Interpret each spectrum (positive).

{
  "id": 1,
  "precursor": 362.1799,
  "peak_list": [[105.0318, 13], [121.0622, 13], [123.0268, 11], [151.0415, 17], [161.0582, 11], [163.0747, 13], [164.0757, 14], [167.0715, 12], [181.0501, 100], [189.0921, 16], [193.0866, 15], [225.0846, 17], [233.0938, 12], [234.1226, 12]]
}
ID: No confident formula. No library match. It comes off at 2.6 min.

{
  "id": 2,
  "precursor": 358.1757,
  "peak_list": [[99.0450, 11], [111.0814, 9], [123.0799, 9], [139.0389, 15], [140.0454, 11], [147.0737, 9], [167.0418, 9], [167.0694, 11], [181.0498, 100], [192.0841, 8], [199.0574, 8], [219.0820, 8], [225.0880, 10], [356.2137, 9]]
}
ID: Small ions: 111.0814 C7H11O+, 99.0450 C5H7O2+. No confident formula. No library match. It comes off at 2.8 min.

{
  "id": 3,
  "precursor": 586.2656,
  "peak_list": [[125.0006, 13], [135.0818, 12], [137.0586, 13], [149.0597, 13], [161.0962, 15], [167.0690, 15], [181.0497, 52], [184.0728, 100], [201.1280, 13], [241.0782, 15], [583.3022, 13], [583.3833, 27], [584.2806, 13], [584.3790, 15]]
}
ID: No confident formula. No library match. It comes off at 3.5 min.

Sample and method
Organism: Homo sapiens
MS platform: maXis
Time: lab visit
Clinical group: transplant recipients, chronic illness
Material: hand skin swab
Treatment: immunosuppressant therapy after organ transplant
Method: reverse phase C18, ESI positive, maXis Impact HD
Extract: methanol 100%
Side: Left
Dataset: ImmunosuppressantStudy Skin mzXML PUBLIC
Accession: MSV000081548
